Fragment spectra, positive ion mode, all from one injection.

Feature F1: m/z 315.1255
vs above 50% of base peak: 149.0590 [C9H9O2+]. s 15-50%: 105.0326 [C7H5O+]. m 4-15%: 106.0362 124.9977 142.9772 150.0624 188.9788 191.1029 227.0564 279.1462.
Interpretation: Tentatively Diethylene glycol dibenzoate, O=C(OCCOCCOC(=O)c1ccccc1)c1ccccc1 (C18H18O5, [M+H]+). It comes off at 140 s.
Possible structures for C18H18O5 [M+H]+ (probability): Diethylene glycol dibenzoate, O=C(OCCOCCOC(=O)c1ccccc1)c1ccccc1 (0.52) | something else (0.48)

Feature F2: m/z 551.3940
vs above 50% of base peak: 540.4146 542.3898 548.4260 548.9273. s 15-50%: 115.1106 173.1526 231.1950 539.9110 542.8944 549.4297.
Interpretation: Best ion formula, uncertain: C30H56NaO7+. This ion alone may not settle the call. It comes off at 512 s.

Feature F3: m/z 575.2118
vs above 50% of base peak: 365.1344 [C20H22NaO5+]. s 15-50%: 233.0744 [C11H14NaO4+] 366.1383. m 4-15%: 181.0500 [C9H9O4+] 285.0667 363.1310 365.1977 [C20H29O6+] 367.2152 381.0437 481.1973.
Interpretation: Best ion formula, uncertain: C27H36NaO12+. This spectrum alone may not be enough to confirm it. It comes off at 188 s.
Possible structures for C27H36O12 [M+Na]+ (probability): Lyoniside, COc1cc(C2c3c(cc(OC)c(O)c3OC)CC(CO)C2COC2OCC(O)C(O)C2O)cc(OC)c1O (0.14) | COc1cc(C2c3c(cc(OC)c(OC4OCC(O)C(O)C4O)c3OC)CC(CO)C2CO)cc(OC)c1O (0.03) | something else (0.83)

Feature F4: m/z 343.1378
vs above 50% of base peak: 163.0736 [C10H11O2+]. s 15-50%: 105.0329 [C7H5O+]. m 4-15%: 106.0367 164.0780 183.0923 196.9489 225.9941 227.0234 257.2499 326.0123.
Interpretation: Best ion formula, uncertain: C16H23O8+. This ion alone may not settle the call. It comes off at 39 s.

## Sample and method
Organism: Homo sapiens
Acquired on: maXis
Study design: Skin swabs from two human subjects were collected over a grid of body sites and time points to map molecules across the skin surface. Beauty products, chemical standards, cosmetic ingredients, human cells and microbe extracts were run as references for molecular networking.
Run details: material: skin swab
Title: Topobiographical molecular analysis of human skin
